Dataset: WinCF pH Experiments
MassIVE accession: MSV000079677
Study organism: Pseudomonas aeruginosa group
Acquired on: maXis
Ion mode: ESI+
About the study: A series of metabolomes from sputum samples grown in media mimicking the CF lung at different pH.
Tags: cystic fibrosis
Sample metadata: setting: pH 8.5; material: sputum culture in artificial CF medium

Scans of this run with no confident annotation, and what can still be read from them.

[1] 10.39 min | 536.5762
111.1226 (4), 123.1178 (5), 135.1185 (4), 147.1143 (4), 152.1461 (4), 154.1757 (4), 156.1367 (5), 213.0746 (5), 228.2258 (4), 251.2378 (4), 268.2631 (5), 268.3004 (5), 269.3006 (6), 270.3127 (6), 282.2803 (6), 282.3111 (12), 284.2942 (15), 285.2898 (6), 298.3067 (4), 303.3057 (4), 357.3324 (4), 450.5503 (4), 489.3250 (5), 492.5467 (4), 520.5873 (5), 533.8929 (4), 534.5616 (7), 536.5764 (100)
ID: Tentative composition C36H74NO+.

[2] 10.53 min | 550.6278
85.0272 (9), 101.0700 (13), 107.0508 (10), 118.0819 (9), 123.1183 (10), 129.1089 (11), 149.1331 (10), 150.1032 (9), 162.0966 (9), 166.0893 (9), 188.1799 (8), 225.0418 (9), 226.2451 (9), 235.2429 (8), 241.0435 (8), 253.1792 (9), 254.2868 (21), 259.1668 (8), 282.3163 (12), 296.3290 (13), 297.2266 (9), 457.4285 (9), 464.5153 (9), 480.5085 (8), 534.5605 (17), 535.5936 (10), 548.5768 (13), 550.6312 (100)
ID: Tentative composition C38H80N+.

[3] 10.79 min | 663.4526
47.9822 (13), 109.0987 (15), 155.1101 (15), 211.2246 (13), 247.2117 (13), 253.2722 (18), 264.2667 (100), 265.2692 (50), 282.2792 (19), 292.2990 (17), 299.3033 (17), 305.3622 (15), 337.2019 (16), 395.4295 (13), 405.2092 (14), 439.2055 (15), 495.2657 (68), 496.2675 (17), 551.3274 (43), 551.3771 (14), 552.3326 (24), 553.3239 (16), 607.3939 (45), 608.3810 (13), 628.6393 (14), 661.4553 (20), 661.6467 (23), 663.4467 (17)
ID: Ion formula C42H64O4P+; adduct and structure open. A better scan would help confirm this. Some main peaks are unassigned, so the spectrum may be mixed.

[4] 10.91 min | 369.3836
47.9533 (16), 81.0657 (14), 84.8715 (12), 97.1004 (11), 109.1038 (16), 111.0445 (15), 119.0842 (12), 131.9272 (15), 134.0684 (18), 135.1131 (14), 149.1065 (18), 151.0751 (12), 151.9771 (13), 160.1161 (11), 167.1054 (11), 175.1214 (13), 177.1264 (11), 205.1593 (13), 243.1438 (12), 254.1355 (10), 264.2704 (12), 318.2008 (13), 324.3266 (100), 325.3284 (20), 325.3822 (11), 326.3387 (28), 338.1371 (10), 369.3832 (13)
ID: Tentative composition C23H49N2O+. Some main peaks are unassigned, so the spectrum may be mixed.

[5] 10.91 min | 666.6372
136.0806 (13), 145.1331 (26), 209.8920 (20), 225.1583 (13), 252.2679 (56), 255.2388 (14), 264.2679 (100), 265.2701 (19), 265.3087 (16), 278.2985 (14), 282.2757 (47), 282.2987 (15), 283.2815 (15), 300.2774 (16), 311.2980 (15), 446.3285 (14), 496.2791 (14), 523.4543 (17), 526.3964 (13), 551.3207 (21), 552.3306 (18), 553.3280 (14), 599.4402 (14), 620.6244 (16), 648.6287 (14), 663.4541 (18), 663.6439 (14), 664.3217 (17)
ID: Likely the lipid Cer 42:1;O3 (C42H83NO4, [M+H]+). Some main peaks are unassigned, so the spectrum may be mixed.

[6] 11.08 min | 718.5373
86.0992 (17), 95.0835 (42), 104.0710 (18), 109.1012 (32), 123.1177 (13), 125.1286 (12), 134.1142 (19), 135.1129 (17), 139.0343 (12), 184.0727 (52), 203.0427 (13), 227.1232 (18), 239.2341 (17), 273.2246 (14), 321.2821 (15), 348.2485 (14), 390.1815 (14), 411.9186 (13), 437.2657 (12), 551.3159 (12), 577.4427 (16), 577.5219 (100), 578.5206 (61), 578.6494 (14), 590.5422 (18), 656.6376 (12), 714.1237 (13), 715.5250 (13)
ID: Ion formula C39H77NO8P+; adduct and structure open.

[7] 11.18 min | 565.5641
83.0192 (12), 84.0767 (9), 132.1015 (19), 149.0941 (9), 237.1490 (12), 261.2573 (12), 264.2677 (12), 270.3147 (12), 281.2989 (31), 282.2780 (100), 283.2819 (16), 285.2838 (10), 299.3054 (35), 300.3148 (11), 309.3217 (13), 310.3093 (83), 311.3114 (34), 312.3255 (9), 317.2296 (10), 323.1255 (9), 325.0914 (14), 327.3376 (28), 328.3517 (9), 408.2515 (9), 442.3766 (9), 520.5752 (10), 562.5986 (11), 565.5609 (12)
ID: Tentative composition C36H73N2O2+. The call may need more than this one scan. Estimated probability 0.55.
Peak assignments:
- 565.5609 precursor
- 327.3376 C20H43N2O+
- 312.3255 C20H42NO+
- 310.3093 C20H40NO+
- 299.3054 C18H39N2O+
- 282.2780 C18H36NO+
- 270.3147 C18H40N+
- 264.2677 C18H34N+
- 261.2573 C19H33+
- 132.1015 C6H14NO2+
Ranked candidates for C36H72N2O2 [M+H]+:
- 0.07 N-[2-(hexadecanoylamino)ethyl]octadecanamide, CCCCCCCCCCCCCCCCCC(=O)NCCNC(=O)CCCCCCCCCCCCCCC
- 0.03 CCCCCCCCCCCCCCCC(=O)NCCN(CC)C(=O)CCCCCCCCCCCCCCC (in silico)
- 0.90 something else

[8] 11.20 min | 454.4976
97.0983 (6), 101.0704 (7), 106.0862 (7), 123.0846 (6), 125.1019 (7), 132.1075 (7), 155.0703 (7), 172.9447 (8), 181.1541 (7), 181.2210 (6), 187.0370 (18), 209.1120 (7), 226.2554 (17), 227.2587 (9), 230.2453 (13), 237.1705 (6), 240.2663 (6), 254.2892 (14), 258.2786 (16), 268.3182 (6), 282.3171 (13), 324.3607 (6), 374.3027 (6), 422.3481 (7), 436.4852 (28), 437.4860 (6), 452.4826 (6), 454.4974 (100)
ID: Tentative composition C30H64NO+.
